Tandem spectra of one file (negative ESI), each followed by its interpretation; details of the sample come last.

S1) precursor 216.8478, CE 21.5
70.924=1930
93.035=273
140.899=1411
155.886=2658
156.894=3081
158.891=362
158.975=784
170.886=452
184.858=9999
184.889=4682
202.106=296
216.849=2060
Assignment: Reads as inorganic or metal-containing ion. (p = 0.80) The spectrum may be mixed. Retention 1809 s.

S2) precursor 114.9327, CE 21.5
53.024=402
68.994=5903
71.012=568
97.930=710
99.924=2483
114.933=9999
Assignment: Reads as inorganic or metal-containing ion. A better scan would help confirm this. (p = 0.78) The spectrum may be mixed. Retention 1809 s.

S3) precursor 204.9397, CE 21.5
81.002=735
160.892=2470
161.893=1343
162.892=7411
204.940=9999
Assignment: Reads as inorganic or metal-containing ion. A better scan would help confirm this. (p = 0.78). Retention 1809 s.

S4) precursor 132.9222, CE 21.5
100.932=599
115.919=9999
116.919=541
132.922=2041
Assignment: Reads as inorganic or metal-containing ion. A better scan would help confirm this. (p = 0.78). Retention 1810 s.

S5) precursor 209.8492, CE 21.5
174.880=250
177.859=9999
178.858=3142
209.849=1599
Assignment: Reads as inorganic or metal-containing ion. (p = 0.80). Retention 1810 s.

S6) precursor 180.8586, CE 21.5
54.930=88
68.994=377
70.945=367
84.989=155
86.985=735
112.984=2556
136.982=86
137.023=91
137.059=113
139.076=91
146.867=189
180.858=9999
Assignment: Reads as inorganic or metal-containing ion. (p = 0.80) The spectrum may be mixed. Retention 1810 s.

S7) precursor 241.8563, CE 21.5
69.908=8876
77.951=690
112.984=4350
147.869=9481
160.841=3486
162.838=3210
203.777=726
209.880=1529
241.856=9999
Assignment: Reads as inorganic or metal-containing ion. (p = 0.80). Retention 1811 s.

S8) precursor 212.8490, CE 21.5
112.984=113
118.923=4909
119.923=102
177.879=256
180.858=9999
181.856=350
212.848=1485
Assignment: Reads as inorganic or metal-containing ion. (p = 0.80) The spectrum may be mixed. Retention 1811 s.

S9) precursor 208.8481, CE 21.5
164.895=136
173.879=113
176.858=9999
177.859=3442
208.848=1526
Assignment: Reads as inorganic or metal-containing ion. (p = 0.80). Retention 1811 s.

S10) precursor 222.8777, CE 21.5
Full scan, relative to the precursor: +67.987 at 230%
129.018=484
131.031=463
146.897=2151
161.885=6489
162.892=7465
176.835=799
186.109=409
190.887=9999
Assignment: Reads as inorganic or metal-containing ion. (p = 0.80). Retention 1812 s.

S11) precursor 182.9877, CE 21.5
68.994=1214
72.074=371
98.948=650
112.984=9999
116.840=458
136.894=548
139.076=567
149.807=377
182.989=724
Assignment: Reads as inorganic or metal-containing ion. A better scan would help confirm this. (p = 0.78) The spectrum may be mixed. Retention 1812 s.

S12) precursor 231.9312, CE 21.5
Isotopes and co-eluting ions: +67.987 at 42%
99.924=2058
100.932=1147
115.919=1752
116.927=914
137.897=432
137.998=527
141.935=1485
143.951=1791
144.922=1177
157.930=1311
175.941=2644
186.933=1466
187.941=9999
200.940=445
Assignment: Reads as inorganic or metal-containing ion. (p = 0.80). Retention 1813 s.

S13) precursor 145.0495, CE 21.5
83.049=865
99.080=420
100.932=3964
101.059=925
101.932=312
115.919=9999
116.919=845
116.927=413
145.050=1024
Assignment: Reads as inorganic or metal-containing ion. (p = 0.80) The spectrum may be mixed. Retention 1813 s.

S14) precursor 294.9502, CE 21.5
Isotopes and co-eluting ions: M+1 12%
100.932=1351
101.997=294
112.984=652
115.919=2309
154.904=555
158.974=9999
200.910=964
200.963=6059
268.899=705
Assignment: Reads as inorganic or metal-containing ion. (p = 0.80). Retention 1813 s.

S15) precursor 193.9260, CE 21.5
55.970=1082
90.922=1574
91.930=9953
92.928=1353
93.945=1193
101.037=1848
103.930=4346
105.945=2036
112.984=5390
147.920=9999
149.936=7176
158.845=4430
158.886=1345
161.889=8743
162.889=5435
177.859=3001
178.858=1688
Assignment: Reads as inorganic or metal-containing ion. (p = 0.80) The spectrum may be mixed. Retention 1813 s.

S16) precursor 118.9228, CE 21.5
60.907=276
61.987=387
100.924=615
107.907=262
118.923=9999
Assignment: Reads as inorganic or metal-containing ion. (p = 0.65) The spectrum may be mixed. Retention 1814 s.

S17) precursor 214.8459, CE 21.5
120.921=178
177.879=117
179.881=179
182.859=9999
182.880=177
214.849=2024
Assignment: Reads as inorganic or metal-containing ion. A better scan would help confirm this. (p = 0.78) The spectrum may be mixed. Retention 1815 s.

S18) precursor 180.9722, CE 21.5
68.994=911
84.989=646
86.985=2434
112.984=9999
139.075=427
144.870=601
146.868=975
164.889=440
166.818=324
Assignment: Reads as inorganic or metal-containing ion. (p = 0.80) The spectrum may be mixed. Retention 1815 s.

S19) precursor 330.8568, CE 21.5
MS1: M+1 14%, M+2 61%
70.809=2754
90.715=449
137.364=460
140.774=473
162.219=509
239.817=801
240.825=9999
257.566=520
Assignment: Reads as inorganic or metal-containing ion. A better scan would help confirm this. (p = 0.78). Retention 1815 s.

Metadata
Organism: Solanum lycopersicum
MS platform: Thermo Q Exactive Plus Orbitrap
Study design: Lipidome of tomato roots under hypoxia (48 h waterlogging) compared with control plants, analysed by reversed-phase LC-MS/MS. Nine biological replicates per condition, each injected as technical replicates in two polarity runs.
Treatment: hypoxia (48 h waterlogging)
Strain: Moneymaker
Method: C30 reversed phase, negative mode
Extract: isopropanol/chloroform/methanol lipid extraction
Material: roots
Study: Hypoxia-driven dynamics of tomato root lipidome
